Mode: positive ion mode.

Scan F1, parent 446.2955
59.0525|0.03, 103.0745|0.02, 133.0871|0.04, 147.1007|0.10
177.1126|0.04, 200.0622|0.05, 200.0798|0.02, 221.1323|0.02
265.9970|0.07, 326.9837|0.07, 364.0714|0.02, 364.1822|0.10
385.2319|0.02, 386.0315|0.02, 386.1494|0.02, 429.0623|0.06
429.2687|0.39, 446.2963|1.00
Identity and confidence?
[M+NH4]+ of C19H40O10, probably nonaethylene glycol monomethyl ether, COCCOCCOCCOCCOCCOCCOCCOCCOCCO. Eluted at 0.4 min.

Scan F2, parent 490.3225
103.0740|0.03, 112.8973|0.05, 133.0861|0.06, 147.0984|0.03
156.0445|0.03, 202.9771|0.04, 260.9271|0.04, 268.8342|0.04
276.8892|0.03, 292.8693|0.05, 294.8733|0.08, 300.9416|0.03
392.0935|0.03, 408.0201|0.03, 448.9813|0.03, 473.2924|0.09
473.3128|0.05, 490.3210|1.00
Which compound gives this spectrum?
Tentative composition C21H48NO11+. Eluted at 0.4 min.

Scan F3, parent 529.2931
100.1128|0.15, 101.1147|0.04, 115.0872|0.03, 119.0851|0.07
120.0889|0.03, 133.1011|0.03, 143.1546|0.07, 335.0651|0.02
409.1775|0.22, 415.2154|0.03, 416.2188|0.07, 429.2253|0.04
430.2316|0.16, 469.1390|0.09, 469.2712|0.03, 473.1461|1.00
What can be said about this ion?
Low-mass fragments fit 143.1546 C8H19N2+, 119.0851 C9H11+, 100.1128 C6H14N+. Eluted at 0.8 min.

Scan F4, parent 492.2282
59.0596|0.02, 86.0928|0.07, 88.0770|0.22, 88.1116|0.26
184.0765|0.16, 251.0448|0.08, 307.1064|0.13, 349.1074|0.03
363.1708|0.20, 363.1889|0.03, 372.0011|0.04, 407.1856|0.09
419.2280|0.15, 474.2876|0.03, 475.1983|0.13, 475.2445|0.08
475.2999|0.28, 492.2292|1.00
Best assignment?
Low-mass fragments fit 88.1116 C5H14N+, 59.0596 C2H7N2+. Eluted at 1.0 min.

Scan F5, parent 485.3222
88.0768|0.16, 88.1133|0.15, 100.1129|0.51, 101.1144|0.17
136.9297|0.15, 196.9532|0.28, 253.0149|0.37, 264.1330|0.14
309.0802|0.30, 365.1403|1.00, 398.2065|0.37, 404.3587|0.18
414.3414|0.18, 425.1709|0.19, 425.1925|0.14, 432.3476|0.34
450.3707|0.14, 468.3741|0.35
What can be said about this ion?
Low-mass fragments fit 100.1129 C6H14N+, 88.0768 C4H10NO+. Eluted at 1.0 min.

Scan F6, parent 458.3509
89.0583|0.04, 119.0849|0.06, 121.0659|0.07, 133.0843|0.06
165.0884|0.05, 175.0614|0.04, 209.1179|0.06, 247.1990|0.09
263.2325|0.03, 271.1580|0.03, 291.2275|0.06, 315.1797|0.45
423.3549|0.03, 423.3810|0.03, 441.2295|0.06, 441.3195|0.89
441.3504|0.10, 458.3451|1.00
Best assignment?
Low-mass fragments fit 121.0659 C8H9O+, 119.0849 C9H11+. Eluted at 1.5 min.

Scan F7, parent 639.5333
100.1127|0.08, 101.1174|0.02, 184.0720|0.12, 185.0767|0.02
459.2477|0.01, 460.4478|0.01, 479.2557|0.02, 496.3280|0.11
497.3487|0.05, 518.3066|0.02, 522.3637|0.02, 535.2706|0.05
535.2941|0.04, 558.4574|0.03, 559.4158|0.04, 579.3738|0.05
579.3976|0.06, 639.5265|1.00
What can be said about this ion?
Low-mass fragments fit 100.1127 C6H14N+. Eluted at 1.6 min.

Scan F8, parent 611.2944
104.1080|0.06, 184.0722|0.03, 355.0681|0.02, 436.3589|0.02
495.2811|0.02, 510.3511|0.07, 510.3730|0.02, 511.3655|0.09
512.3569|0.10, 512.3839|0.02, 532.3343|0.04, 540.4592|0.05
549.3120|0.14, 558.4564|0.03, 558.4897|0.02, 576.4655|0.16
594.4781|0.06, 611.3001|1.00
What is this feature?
Low-mass fragments fit 104.1080 C5H14NO+. Possible markers: 104.1080 (choline). Eluted at 2.0 min.

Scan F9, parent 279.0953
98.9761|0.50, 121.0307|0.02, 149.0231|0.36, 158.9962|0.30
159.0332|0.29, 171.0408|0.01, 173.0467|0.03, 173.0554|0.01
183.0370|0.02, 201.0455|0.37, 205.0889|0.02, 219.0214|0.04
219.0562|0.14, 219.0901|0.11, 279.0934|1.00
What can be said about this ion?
Ion formula C18H16OP+; adduct and structure open. Much of the strong signal is not assigned to this ion. Eluted at 2.1 min.

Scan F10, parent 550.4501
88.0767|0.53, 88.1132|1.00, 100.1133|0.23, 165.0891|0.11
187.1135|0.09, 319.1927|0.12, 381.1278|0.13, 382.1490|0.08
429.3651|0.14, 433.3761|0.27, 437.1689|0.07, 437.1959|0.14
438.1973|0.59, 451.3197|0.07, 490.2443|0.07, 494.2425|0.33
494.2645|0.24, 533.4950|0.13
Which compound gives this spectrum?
Low-mass fragments fit 88.1132 C5H14N+, 88.0767 C4H10NO+. Eluted at 5.0 min.

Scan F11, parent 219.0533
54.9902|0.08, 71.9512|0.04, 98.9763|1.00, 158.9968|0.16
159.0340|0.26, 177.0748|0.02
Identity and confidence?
Likely metal adduct ion. (p = 0.60). Eluted at 5.4 min.

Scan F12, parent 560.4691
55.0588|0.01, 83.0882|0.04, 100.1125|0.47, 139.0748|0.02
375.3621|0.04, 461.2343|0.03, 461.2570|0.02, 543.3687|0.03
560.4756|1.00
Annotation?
Low-mass fragments fit 100.1125 C6H14N+. Ranked ion formulas (unconfirmed): C35H62NO4+ (56% of fragment height). Eluted at 5.7 min.

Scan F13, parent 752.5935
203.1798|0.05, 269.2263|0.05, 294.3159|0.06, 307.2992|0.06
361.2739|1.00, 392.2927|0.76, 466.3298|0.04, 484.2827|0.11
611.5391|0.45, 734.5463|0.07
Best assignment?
Ranked ion formulas (unconfirmed): C44H83NO6P+ (93% of fragment height). Assuming C44H83NO6P+: assigned ions: 611.5391 C41H71O3+, 484.2827 C25H43NO6P+, 392.2927 C20H43NO4P+, 361.2739 C23H37O3+, 307.2992 C21H39O+, 294.3159 C20H40N+, 269.2263 C20H29+, 203.1798 C15H23+. Eluted at 7.3 min.

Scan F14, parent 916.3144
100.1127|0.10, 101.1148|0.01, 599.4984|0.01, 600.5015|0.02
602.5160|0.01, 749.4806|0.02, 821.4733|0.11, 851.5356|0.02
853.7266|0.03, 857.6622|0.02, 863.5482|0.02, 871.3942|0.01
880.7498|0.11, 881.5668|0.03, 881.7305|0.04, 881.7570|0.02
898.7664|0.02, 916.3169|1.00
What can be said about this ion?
Low-mass fragments fit 100.1127 C6H14N+. Eluted at 9.0 min.

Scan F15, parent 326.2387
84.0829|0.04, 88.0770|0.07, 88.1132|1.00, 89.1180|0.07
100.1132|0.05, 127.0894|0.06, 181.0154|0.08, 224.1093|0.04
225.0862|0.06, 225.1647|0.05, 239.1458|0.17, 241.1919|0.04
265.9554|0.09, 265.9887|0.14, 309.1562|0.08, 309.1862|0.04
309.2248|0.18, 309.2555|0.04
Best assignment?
Low-mass fragments fit 100.1132 C6H14N+, 88.1132 C5H14N+. Eluted at 12.4 min.

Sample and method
Run type: pooled QC
Method: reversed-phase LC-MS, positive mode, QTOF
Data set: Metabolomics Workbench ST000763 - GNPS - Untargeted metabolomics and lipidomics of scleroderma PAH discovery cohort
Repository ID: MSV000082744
